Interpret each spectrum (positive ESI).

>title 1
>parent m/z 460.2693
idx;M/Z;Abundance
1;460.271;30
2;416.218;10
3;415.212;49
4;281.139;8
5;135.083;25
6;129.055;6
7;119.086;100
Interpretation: Losses from the precursor: C2H7N to 415.212. Best ion formula, uncertain: C26H38NO6+. Elutes at 6.1 min.

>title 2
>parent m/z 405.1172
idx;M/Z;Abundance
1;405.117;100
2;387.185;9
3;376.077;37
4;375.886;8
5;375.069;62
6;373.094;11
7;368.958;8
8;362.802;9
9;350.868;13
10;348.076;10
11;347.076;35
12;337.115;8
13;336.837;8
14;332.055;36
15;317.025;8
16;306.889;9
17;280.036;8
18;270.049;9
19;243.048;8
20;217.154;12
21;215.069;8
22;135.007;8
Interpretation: Ion C20H21O9+, likely [M+H]+ of C20H20O9; structure open. Class: Flavonoids. Elutes at 5.9 min.
Ranked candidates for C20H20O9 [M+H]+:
  5,3'-dihydroxy-3,6,7,8,4'-pentamethoxyflavone, COc1ccc(-c2oc3c(OC)c(OC)c(OC)c(O)c3c(=O)c2OC)cc1O: 0.19
  5,4'-Dihydroxy-3,6,7,8,3'-pentamethoxyflavone, COc1cc(-c2oc3c(OC)c(OC)c(OC)c(O)c3c(=O)c2OC)ccc1O: 0.17
  something else: 0.64

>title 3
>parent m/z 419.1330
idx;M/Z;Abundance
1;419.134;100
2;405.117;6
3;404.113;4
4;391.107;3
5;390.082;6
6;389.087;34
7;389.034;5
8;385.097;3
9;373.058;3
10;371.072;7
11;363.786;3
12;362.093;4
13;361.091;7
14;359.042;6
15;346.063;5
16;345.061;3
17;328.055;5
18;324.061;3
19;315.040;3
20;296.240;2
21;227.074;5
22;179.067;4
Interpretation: Ion C21H23O9+, likely [M+H]+ of C21H22O9; structure open. Class: Flavonoids. Elutes at 6.3 min.
Ranked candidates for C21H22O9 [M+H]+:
  Natsudaidain, COc1ccc(-c2oc3c(OC)c(OC)c(OC)c(OC)c3c(=O)c2O)cc1OC: 0.07
  8-Hydroxy-3,5,7,3',4',5'-hexamethoxyflavone, COc1cc(-c2oc3c(O)c(OC)cc(OC)c3c(=O)c2OC)cc(OC)c1OC: 0.05
  something else: 0.88

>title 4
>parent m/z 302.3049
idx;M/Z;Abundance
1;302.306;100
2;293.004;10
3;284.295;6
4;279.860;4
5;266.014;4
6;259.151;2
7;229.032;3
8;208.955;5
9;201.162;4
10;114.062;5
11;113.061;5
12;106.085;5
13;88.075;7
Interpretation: Losses from the precursor: H2O to 284.295. Composition C18H40NO2+; not identified further. Elutes at 6.3 min.

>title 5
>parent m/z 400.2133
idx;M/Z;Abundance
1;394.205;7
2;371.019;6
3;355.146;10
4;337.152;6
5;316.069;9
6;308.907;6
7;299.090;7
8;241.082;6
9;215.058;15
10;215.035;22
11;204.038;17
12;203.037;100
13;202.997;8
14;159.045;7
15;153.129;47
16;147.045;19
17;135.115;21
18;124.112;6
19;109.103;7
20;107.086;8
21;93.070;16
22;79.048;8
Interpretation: Best ion formula, uncertain: C23H30NO5+. This scan alone may not settle the call. Elutes at 6.7 min.

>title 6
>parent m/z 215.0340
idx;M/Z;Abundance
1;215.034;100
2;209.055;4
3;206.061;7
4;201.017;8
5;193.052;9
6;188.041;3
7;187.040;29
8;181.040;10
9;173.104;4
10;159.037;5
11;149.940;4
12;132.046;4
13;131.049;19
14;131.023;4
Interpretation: Losses from the precursor: CO to 187.040. Best ion formula, uncertain: C12H7O4+. Elutes at 6.7 min.
Ranked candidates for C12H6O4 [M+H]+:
  O=Cc1oc2c(c1C(=O)c1coc3c1C3)C2: 0.16
  O=C1C=CC(C2=CC(=O)C(=O)C=C2)=CC1=O: 0.04
  something else: 0.80

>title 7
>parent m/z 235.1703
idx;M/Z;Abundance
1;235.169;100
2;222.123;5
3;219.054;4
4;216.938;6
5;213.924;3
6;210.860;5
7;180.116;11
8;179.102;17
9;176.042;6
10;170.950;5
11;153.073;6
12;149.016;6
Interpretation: Composition C15H23O2+; not identified further. This scan alone may not settle the call. Elutes at 7.1 min.

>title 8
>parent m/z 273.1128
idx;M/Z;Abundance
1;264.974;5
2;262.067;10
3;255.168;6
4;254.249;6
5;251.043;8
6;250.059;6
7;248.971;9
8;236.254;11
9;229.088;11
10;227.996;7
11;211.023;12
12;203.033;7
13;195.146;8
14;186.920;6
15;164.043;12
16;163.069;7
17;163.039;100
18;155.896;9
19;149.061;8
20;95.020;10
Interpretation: Ion C16H17O4+, likely [M+H]+ of C16H16O4; structure open. This scan alone may not settle the call. Elutes at 6.0 min.
Ranked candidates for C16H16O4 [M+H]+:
  2-oxo-2H-chromen-7-yl cyclohexanecarboxylate, O=C(Oc1ccc2ccc(=O)oc2c1)C1CCCCC1: 0.28
  Marminal, CC(=CCOc1ccc2ccc(=O)oc2c1)CCC=O: 0.04
  something else: 0.68

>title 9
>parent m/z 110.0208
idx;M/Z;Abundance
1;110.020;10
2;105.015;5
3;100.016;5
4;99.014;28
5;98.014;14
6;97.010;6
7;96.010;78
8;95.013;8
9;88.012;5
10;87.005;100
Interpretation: Probably not a sample metabolite as such: magnesium adduct ion, MgC2H4N3O+. This scan alone may not settle the call. Elutes at 6.3 min.

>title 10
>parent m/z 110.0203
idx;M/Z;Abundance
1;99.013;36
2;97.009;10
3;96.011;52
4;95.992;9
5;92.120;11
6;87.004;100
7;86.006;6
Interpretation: Probably not a sample metabolite as such: magnesium adduct ion, MgC2H4N3O+. This scan alone may not settle the call. Elutes at 7.0 min.

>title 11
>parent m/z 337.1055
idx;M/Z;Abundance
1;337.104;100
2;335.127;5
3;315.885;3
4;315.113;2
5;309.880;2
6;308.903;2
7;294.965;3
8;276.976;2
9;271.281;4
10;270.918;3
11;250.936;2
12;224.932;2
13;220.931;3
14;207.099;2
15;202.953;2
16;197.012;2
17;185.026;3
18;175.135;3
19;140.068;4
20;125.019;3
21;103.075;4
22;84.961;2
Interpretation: Best ion formula, uncertain: C18H18NaO5+. This ion alone may not settle the call. Elutes at 6.3 min.

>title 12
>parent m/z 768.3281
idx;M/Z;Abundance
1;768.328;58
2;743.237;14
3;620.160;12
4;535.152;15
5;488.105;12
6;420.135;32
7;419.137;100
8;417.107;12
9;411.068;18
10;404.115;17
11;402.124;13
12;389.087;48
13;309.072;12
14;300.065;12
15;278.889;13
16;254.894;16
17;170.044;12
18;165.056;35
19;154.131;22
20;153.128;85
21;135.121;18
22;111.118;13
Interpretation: Best ion formula, uncertain: C33H54NO19+. Elutes at 6.5 min.

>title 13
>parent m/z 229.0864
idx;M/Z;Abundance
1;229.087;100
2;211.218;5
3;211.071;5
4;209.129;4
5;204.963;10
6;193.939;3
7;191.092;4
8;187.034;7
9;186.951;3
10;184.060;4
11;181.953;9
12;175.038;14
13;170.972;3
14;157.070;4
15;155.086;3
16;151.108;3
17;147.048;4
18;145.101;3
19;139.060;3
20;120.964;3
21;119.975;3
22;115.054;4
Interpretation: Losses from the precursor: C2H2O3 to 155.086. Best ion formula, uncertain: C14H13O3+. Elutes at 7.1 min.

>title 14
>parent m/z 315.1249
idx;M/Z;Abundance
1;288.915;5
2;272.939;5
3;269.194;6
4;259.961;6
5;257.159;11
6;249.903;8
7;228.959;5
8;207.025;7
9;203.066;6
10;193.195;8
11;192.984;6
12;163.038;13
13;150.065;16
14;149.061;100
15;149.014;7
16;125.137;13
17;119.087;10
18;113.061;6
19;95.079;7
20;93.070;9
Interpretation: Best ion formula, uncertain: C18H19O5+. This scan alone may not settle the call. Elutes at 6.7 min.

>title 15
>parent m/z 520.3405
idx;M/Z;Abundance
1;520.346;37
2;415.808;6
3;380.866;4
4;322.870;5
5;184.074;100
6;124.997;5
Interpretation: Tentatively the lipid LPC 18:2 (C26H50NO7P, [M+H]+). Elutes at 6.8 min.

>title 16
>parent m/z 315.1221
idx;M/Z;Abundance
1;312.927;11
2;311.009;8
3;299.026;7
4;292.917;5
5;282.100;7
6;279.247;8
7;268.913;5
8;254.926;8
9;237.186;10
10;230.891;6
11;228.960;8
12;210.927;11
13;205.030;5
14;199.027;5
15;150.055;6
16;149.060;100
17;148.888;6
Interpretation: Ion C18H19O5+, likely [M+H]+ of C18H18O5; structure open. This scan alone may not settle the call. Elutes at 6.1 min.
Ranked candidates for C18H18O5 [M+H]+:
  Diethylene glycol dibenzoate, O=C(OCCOCCOC(=O)c1ccccc1)c1ccccc1: 0.37
  something else: 0.63

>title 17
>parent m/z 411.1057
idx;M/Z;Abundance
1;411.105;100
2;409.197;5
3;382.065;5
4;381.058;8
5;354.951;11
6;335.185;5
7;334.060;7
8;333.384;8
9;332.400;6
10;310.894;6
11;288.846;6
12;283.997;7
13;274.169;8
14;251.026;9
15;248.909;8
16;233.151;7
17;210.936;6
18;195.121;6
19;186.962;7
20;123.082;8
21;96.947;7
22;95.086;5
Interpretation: Best ion formula, uncertain: C20H20NaO8+. This scan alone may not settle the call. Elutes at 6.0 min.

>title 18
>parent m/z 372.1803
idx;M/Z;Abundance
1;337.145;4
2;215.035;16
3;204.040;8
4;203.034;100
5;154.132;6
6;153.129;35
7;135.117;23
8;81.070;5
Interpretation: Ion C21H26NO5+, likely [M+NH4]+ of C21H22O5; structure open. Class: Coumarins and derivatives. This scan alone may not settle the call. Elutes at 6.7 min.
Ranked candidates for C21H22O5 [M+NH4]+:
  Epoxybergamottin, CC(=CCOc1c2ccoc2cc2oc(=O)ccc12)CCC1OC1(C)C: 0.15
  something else: 0.85

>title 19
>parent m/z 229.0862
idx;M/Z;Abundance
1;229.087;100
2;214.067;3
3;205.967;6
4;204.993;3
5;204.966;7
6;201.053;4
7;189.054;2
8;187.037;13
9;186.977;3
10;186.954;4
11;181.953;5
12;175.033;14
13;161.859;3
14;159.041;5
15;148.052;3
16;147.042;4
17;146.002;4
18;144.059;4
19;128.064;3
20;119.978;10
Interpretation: Losses from the precursor: C2H4 to 201.053. Composition C14H13O3+; not identified further. This scan alone may not settle the call. Elutes at 6.5 min.

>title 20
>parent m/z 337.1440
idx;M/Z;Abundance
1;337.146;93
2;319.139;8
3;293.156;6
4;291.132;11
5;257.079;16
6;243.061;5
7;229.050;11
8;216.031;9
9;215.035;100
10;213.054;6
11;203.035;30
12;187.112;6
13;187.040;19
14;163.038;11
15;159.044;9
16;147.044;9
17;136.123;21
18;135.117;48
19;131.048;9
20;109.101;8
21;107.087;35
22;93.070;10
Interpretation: Low-mass fragments fit 135.117 C10H15+, 107.087 C8H11+, 93.070 C7H9+. Candidate ion formulas, none certain: C21H21O4+, score 0.71. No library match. Elutes at 6.7 min.

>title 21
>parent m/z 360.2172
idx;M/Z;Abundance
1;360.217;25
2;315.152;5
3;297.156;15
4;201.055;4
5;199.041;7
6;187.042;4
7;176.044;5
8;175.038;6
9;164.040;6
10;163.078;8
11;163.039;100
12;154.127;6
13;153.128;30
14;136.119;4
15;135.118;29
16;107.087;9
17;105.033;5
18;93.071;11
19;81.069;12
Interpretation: Best ion formula, uncertain: C21H30NO4+. This scan alone may not settle the call. Elutes at 6.1 min.

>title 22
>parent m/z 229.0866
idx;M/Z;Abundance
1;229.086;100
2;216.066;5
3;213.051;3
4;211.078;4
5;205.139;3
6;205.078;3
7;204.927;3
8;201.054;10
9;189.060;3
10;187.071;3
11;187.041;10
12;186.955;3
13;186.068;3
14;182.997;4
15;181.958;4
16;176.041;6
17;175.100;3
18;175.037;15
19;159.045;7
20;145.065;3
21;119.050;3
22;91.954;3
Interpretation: Composition C14H13O3+; not identified further. Elutes at 6.0 min.

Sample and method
Source: Citrus sinensis
Acquired on: maXis 4G
Preparation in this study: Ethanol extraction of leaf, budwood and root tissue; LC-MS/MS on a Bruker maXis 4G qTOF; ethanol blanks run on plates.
Sample: disease rating: 4; setting: orchard grove; health: Sick; strain: Ruby Red scion; extract: ethanol; material: Leaf; genotype: rootstock 897 (Cleo x Flying Dragon Trifoliate)
Title: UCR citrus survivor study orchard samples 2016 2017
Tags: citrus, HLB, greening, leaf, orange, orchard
